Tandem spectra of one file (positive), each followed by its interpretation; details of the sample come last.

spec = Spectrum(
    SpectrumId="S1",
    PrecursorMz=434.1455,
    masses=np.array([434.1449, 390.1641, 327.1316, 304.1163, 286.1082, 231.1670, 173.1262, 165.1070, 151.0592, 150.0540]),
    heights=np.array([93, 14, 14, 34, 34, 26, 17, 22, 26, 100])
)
No confident match or formula. Eluted at 52 s.

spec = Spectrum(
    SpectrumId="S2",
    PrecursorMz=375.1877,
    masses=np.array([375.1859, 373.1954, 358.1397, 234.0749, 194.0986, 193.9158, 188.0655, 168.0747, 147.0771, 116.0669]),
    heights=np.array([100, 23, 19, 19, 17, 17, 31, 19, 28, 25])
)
Tentative composition C15H27N4O7+. The call may need more than this one scan. Eluted at 63 s.

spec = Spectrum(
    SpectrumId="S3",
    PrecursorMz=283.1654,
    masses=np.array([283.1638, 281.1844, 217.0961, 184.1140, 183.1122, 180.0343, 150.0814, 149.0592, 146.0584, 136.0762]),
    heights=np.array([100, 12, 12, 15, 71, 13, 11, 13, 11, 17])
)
Candidate ion formulas, none certain: C14H23N2O4+ (49% of fragment height). If right, neutral C14H22N2O4, [M+H]+. If C14H23N2O4+: main product ions: 217.0961 C12H13N2O2+, 183.1122 C9H15N2O2+, 149.0592 C9H9O2+, 136.0762 C8H10NO+. Eluted at 63 s.

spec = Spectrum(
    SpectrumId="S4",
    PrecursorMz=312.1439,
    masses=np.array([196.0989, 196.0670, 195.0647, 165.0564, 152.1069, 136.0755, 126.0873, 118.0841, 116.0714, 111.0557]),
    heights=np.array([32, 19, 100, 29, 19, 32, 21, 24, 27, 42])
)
Low-mass fragments fit 116.0714 C5H10NO2+, 111.0557 C5H7N2O+. Eluted at 64 s.

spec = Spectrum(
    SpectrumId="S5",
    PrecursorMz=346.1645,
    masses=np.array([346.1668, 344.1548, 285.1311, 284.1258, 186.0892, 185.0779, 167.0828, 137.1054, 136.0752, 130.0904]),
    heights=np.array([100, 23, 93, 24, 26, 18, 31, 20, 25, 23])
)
Tentative composition C19H24NO5+. A better scan would help confirm this. Much of the strong signal is not assigned to this ion. Eluted at 67 s.

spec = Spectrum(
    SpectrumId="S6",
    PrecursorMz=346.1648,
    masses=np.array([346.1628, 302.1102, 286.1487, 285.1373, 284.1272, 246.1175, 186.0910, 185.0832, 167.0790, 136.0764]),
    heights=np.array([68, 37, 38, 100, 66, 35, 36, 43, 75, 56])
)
Likely formula C19H23NO5 ([M+H]+, ion C19H24NO5+). Eluted at 68 s.

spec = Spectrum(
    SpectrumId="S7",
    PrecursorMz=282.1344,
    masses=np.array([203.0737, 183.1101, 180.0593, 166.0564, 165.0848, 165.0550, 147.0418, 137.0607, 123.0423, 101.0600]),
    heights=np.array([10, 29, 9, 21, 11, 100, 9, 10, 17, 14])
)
Tentative composition C14H20NO5+. Eluted at 86 s.
Peak formulas, by exact mass: 101.0600 C5H9O2+ (loss of C9H11NO3); 137.0607 C8H9O2+ (loss of C6H11NO3); 165.0550 C9H9O3+ (loss of C5H11NO2)

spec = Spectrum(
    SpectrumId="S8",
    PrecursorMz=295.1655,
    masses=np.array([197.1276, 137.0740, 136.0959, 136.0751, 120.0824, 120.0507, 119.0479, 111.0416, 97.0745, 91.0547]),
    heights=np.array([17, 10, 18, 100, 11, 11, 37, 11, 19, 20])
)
Tentatively Ile-Tyr, CCC(C)C(N)C(=O)NC(Cc1ccc(O)cc1)C(=O)O or a related isomer (C15H22N2O4, [M+H]+). Eluted at 102 s.
Peak formulas, by exact mass: 91.0547 C7H7+; 119.0479 C8H7O+ (loss of C7H16N2O3); 136.0751 C8H10NO+ (loss of C7H13NO3); 136.0959 C5H14NO3+ (loss of C10H9NO); 197.1276 C10H17N2O2+ (loss of C5H6O2)

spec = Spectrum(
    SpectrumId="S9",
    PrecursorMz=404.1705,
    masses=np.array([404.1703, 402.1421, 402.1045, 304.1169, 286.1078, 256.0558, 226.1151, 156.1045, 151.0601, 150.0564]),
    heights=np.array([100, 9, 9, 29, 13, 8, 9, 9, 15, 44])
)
Tentative composition C21H26NO7+. Eluted at 105 s.

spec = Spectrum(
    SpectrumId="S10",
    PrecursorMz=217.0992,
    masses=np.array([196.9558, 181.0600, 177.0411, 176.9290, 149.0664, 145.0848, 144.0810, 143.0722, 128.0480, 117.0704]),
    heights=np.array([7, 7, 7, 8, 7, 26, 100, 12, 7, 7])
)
Low-mass fragments fit 144.0810 C10H10N+, 117.0704 C9H9+. Eluted at 115 s.

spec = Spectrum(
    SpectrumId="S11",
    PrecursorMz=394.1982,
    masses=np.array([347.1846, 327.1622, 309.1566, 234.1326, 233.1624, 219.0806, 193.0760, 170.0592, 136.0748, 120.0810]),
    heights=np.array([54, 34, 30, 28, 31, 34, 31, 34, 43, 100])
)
Low-mass fragments fit 120.0810 C8H10N+. Eluted at 116 s.

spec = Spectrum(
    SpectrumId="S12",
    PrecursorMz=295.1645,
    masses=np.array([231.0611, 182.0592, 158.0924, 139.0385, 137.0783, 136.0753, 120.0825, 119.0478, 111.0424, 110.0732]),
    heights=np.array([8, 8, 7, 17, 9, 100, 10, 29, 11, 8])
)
Tentatively H-Tyr-Ile-OH, CCC(C)C(NC(=O)C(N)Cc1ccc(O)cc1)C(=O)O or a related isomer (C15H22N2O4, [M+H]+). Eluted at 142 s.
Peak formulas, by exact mass: 119.0478 C8H7O+ (loss of C7H16N2O3); 136.0753 C8H10NO+ (loss of C7H13NO3); 139.0385 C7H7O3+ (loss of C8H16N2O); 182.0592 C12H8NO+ (loss of C3H15NO3)
Structure candidates for C15H22N2O4 [M+H]+, most likely first: H-Tyr-Ile-OH, CCC(C)C(NC(=O)C(N)Cc1ccc(O)cc1)C(=O)O 9%; H-Tyr-Leu-OH, CC(C)CC(NC(=O)C(N)Cc1ccc(O)cc1)C(=O)O 6%; H-Leu-Tyr-OH, CC(C)CC(N)C(=O)NC(Cc1ccc(O)cc1)C(=O)O 4%; not listed 81%

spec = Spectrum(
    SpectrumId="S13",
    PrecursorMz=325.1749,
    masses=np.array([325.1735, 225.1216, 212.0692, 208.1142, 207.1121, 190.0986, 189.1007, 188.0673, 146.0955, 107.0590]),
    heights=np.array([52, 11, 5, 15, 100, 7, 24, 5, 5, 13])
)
Tentative composition C16H25N2O5+. A better scan would help confirm this. Eluted at 150 s.
Peak formulas, by exact mass: 107.0590 C6H7N2+; 146.0955 C10H12N+ (loss of C6H13NO5); 189.1007 C11H13N2O+ (loss of C5H12O4); 207.1121 C11H15N2O2+ (loss of C5H10O3); 212.0692 C13H10NO2+ (loss of C3H15NO3); 225.1216 C11H17N2O3+ (loss of C5H8O2); 325.1735 C16H25N2O5+ (precursor)

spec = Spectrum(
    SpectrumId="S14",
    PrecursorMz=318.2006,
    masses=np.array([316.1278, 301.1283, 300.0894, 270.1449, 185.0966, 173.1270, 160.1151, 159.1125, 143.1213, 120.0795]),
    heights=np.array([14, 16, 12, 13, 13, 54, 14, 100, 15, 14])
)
Tentative composition C14H28N3O5+. A better scan would help confirm this. Eluted at 152 s.
Peak formulas, by exact mass: 120.0795 C8H10N+ (loss of C6H18N2O5); 159.1125 C7H15N2O2+ (loss of C7H13NO3); 173.1270 C8H17N2O2+ (loss of C6H11NO3); 185.0966 C13H13O+ (loss of CH15N3O4); 270.1449 C12H20N3O4+ (loss of C2H8O)

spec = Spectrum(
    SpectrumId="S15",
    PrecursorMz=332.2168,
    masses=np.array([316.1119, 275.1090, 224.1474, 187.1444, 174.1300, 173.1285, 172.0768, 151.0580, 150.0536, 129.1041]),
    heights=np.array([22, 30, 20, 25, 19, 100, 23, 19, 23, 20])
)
The ion is C15H30N3O5+. A better scan would help confirm this. Eluted at 152 s.

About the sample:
Organism or sample type: Homo sapiens
MS platform: maXis
Study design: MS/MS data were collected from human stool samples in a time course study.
Material: stool
Method: maXis instrument, MS/MS
Data set: Human Stool Study from Human Stool
Accession: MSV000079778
